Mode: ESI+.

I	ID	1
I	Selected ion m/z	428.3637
- 112.0758, 24
- 125.1077, 279 = C7H13N2+
- 344.2955, 999 = C23H38NO+ (C4H8N2 lost)
- 345.2986, 254
- 346.3020, 32
- 373.3225, 66 = C24H41N2O+ (C3H5N lost)
- 426.2984, 35
- 428.3636, 164 = C27H46N3O+ precursor
Annotation: Tentative composition C27H46N3O+. Estimated probability 0.67. RT 508 s.

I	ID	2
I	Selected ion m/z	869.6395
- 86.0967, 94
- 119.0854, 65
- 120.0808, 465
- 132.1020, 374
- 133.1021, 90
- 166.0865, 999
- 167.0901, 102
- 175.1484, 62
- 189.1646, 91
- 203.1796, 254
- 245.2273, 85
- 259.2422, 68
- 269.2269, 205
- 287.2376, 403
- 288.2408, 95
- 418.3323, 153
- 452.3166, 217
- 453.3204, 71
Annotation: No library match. Formula: undetermined. By mass alone: 132.1020 C6H14NO2+, 120.0808 C8H10N+, 119.0854 C9H11+, 86.0967 C5H12N+. Commonly read as 120.0808 (phenylalanine immonium), though other structures fit. RT 511 s.

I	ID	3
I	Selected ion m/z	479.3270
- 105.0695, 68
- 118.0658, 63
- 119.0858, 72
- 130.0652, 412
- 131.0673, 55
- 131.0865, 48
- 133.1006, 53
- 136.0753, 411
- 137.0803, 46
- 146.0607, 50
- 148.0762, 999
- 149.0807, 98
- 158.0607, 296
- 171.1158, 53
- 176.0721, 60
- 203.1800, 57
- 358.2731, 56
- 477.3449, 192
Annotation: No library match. Formula: undetermined. By mass alone: 130.0652 C9H8N+, 119.0858 C9H11+, 118.0658 C8H8N+, 105.0695 C8H9+. Commonly read as 130.0652 (indole methylene), though other structures fit. RT 512 s.

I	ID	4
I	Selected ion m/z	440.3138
- 107.0854, 86 = C8H11+
- 109.0950, 80
- 117.0711, 83
- 121.0641, 113 = C8H9O+
- 123.0410, 253 = C5H8NaO2+
- 123.0826, 86
- 137.0589, 161 = C8H9O2+
- 137.0902, 92
- 144.0792, 204
- 159.0924, 83
- 179.0668, 100
- 179.1108, 117
- 188.0703, 178 = C11H10NO2+
- 195.1020, 101 = C11H15O3+
- 205.0979, 88
- 237.1098, 85
- 251.1225, 126
- 440.3144, 999 = C26H43NNaO3+ precursor
Annotation: Ion C26H43NNaO3+, likely [M+Na]+ of C26H43NO3; structure open. Likely class: Carboxylic acids and derivatives. This ion alone may not settle the call. Estimated probability 0.90. RT 512 s.

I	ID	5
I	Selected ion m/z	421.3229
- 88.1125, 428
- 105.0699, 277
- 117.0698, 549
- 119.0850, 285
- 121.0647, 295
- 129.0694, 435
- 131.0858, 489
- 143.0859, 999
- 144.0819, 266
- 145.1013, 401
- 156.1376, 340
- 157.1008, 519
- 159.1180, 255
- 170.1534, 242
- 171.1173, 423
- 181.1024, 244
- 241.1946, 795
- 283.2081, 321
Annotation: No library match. Formula candidates: C28H41N2O+ 0.14. By mass alone: 171.1173 C13H15+, 157.1008 C12H13+, 145.1013 C11H13+, 143.0859 C11H11+, 131.0858 C10H11+, 121.0647 C8H9O+, 119.0850 C9H11+, 117.0698 C9H9+, 105.0699 C8H9+, 88.1125 C5H14N+. RT 516 s.

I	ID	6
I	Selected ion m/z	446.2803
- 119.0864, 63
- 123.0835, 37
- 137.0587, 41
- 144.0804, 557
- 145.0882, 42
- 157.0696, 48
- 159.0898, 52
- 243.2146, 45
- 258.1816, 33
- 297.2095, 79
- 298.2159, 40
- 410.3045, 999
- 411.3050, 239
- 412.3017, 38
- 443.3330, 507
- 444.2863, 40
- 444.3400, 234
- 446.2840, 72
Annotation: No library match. Formula: undetermined. Neutral losses: HCl to 410.3045. RT 518 s.

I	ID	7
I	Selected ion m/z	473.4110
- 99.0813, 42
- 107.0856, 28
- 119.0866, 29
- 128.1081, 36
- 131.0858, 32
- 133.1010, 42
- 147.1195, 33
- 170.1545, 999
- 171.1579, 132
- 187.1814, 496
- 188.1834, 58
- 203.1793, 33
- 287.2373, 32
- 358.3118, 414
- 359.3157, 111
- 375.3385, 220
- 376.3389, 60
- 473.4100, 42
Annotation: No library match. Formula candidates: C30H53N2O2+ 0.60. If right, neutral C30H52N2O2, [M+H]+. Assuming C30H53N2O2+: fragments: 375.3385 C24H43N2O+, 358.3118 C24H40NO+, 187.1814 C10H23N2O+, 170.1545 C10H20NO+, 133.1010 C10H13+, 99.0813 C6H11O+. RT 519 s.

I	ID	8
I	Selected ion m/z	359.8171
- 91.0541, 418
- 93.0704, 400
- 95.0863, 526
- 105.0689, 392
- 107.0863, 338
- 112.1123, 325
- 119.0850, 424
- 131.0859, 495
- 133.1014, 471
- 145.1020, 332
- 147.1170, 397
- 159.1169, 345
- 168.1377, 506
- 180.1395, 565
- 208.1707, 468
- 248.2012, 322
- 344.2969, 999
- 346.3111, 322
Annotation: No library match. Formula: undetermined. By mass alone: 159.1169 C12H15+, 147.1170 C11H15+, 133.1014 C10H13+, 131.0859 C10H11+, 112.1123 C7H14N+, 93.0704 C7H9+, 91.0541 C7H7+. Commonly read as 91.0541 (benzyl or tropylium), though other structures fit. RT 520 s.

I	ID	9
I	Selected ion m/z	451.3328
- 91.0542, 85 = C7H7+
- 95.0852, 67 = C7H11+
- 118.0653, 74 = C8H8N+
- 119.0860, 101 = C9H11+
- 120.0816, 217 = C8H10N+
- 130.0651, 579 = C9H8N+
- 131.0697, 57
- 131.0854, 53 = C10H11+
- 136.0767, 242 = C8H10NO+
- 144.0825, 63
- 147.1177, 54 = C11H15+
- 148.0761, 999 = C9H10NO+
- 149.0814, 90
- 165.1034, 50 = C9H13N2O+
- 166.0881, 64
- 203.1802, 137 = C15H23+
- 316.2636, 105 = C21H34NO+
- 358.2776, 112
Annotation: Tentative composition C29H43N2O2+. Estimated probability 0.54. RT 521 s.

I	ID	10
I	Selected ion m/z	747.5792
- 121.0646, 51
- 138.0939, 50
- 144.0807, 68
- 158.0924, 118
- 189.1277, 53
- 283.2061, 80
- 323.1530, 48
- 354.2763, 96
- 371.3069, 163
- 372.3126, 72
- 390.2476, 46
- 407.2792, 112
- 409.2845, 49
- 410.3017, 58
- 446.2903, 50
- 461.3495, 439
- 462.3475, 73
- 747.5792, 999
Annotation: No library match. Formula: undetermined. By mass alone: 158.0924 C6H12N3O2+, 121.0646 C8H9O+. RT 524 s.

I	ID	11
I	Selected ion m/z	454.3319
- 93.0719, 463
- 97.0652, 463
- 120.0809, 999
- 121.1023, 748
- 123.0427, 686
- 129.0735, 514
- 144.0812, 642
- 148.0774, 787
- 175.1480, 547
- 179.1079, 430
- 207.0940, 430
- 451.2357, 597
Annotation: Tentative composition C29H44NO3+. RT 524 s.

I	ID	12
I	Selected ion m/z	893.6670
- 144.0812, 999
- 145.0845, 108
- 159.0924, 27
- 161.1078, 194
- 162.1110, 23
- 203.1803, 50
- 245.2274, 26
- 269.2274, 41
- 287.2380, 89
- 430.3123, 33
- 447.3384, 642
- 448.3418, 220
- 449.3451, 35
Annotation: Possibly a dimer of the ion at 447.3384. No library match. Formula: undetermined. By mass alone: 161.1078 C10H13N2+. RT 527 s.

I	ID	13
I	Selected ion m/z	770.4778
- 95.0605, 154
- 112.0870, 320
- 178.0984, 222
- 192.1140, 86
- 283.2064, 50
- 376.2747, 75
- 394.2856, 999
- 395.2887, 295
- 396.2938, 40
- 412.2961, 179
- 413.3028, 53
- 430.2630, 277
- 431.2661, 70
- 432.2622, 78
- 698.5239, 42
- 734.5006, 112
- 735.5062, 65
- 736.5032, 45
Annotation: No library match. Formula: undetermined. Neutral losses: HCl to 734.5006. By mass alone: 112.0870 C5H10N3+, 95.0605 C5H7N2+. RT 532 s.

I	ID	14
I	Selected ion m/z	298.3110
- 88.0751, 30 = C4H10NO+
- 102.0915, 36 = C5H12NO+
- 103.0945, 12
- 116.1068, 23 = C6H14NO+
- 130.1226, 15
- 133.1011, 13
- 158.1547, 32 = C9H20NO+
- 228.2333, 420 = C14H30NO+ (C5H10 lost)
- 229.2368, 90
- 270.2871, 12
- 298.3104, 999 = C19H40NO+ precursor
Annotation: Ion C19H40NO+, likely [M+H]+ of C19H39NO; structure open. Likely class: Fatty Acyls. Estimated probability 0.99. RT 537 s.
Ranked candidates for C19H39NO [M+H]+: amylamine-C14:0, CCCCCCCCCCCCCC(=O)NCCCCC, p=0.18; CCCCCCCCCCCCCC(=O)NCC(C)CC (in silico), p=0.10; 3-methylbutan-1-amine tetradecanoyl chloride, CCCCCCCCCCCCCC(=O)NCCC(C)C, p=0.04; something else, p=0.68

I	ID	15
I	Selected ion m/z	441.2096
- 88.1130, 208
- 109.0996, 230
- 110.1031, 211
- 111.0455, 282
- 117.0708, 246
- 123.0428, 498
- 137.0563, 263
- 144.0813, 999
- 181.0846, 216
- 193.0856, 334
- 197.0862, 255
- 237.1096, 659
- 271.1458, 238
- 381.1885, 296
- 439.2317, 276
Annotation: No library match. Formula: undetermined. Neutral losses: C2H4O2 to 381.1885. RT 540 s.

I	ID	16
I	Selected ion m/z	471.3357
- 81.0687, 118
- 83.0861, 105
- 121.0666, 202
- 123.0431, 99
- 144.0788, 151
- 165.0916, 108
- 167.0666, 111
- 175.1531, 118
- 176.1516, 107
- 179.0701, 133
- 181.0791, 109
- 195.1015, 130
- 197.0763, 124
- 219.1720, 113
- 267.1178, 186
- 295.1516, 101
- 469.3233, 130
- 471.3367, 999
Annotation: Tentative composition C30H44N2NaO+. This ion alone may not settle the call. RT 541 s.

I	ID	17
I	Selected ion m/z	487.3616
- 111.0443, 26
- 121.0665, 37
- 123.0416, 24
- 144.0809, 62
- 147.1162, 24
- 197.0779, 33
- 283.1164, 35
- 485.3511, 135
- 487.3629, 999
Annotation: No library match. Formula: undetermined. By mass alone: 111.0443 C6H7O2+. RT 543 s.

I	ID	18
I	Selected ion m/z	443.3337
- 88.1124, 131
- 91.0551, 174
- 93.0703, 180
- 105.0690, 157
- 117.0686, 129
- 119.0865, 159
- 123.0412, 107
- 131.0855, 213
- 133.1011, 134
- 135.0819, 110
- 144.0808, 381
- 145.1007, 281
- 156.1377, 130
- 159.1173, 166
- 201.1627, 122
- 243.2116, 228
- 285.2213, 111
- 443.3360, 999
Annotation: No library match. Formula: undetermined. By mass alone: 159.1173 C12H15+, 145.1007 C11H13+, 133.1011 C10H13+, 131.0855 C10H11+, 93.0703 C7H9+, 88.1124 C5H14N+. RT 544 s.

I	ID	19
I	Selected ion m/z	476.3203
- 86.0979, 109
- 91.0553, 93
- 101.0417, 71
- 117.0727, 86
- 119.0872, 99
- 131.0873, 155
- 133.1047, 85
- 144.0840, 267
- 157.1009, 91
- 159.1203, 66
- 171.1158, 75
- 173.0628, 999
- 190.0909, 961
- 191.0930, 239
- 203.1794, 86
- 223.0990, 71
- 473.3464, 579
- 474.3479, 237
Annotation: Tentative composition C28H46NO3S+. RT 545 s.

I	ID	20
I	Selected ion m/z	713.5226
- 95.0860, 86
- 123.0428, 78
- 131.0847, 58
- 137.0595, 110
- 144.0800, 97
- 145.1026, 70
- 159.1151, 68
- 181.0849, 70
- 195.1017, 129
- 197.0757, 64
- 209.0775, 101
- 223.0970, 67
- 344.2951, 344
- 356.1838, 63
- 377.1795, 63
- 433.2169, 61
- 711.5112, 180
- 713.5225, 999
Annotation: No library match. Formula: undetermined. By mass alone: 95.0860 C7H11+. RT 545 s.

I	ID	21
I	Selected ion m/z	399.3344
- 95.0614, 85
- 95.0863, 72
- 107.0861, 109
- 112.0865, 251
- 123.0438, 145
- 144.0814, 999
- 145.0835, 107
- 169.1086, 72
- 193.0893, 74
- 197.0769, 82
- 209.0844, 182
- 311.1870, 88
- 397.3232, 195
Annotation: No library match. Formula candidates: C21H43N4O3+ 0.14. By mass alone: 169.1086 C7H13N4O+, 123.0438 C7H7O2+, 112.0865 C5H10N3+, 107.0861 C8H11+, 95.0863 C7H11+. RT 547 s.

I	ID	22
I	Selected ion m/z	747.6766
- 88.1123, 212 = C5H14N+
- 121.1013, 67 = C9H13+
- 133.1013, 62 = C10H13+
- 135.1170, 53 = C10H15+
- 147.1170, 49 = C11H15+
- 156.1386, 87 = C9H18NO+
- 170.1544, 105 = C10H20NO+
- 184.1701, 58 = C11H22NO+
- 203.1800, 143 = C15H23+
- 210.1857, 48 = C13H24NO+
- 224.2018, 60 = C14H26NO+
- 238.2169, 47 = C15H28NO+
- 245.2269, 173 = C18H29+
- 269.2270, 101 = C20H29+
- 287.2376, 220 = C20H31O+
- 288.2406, 50
- 374.3426, 999 = C25H44NO+
- 375.3461, 283
Annotation: Tentative composition C50H87N2O2+. This ion alone may not settle the call. Estimated probability 0.73. RT 548 s.

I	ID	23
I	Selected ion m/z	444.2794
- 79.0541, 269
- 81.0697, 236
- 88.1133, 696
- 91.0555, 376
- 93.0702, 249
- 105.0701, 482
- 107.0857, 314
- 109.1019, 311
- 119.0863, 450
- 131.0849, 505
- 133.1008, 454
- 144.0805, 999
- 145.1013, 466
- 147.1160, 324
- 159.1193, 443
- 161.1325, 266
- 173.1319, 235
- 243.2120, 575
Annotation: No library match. Formula: undetermined. By mass alone: 161.1325 C12H17+, 145.1013 C11H13+, 133.1008 C10H13+, 119.0863 C9H11+, 109.1019 C8H13+, 107.0857 C8H11+, 105.0701 C8H9+, 93.0702 C7H9+, 81.0697 C6H9+, 79.0541 C6H7+. RT 552 s.

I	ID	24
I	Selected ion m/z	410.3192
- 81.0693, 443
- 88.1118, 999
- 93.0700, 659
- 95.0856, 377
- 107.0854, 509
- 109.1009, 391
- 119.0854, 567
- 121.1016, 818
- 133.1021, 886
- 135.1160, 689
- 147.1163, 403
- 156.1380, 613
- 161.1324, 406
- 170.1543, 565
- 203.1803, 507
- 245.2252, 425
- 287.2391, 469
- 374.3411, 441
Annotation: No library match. Formula: undetermined. By mass alone: 170.1543 C10H20NO+, 161.1324 C12H17+, 121.1016 C9H13+, 119.0854 C9H11+, 109.1009 C8H13+, 107.0854 C8H11+, 95.0856 C7H11+, 93.0700 C7H9+, 88.1118 C5H14N+. RT 554 s.

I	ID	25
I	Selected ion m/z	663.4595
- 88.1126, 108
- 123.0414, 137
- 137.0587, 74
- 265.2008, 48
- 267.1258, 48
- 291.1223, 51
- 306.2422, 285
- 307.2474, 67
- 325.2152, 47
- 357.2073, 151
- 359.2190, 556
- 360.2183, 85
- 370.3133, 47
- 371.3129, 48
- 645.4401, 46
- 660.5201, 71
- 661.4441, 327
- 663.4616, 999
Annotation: Tentative composition C40H64NaO6+. A better scan would help confirm this. RT 557 s.

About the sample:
Instrument: maXis
Method: LC-MS/MS positive mode, maXis Q-ToF
Material: synthetic N-acyl amide mixture from C20:4 fatty acid
Run type: standard
Dataset: Synthetic mixtures of acyl amides
Accession: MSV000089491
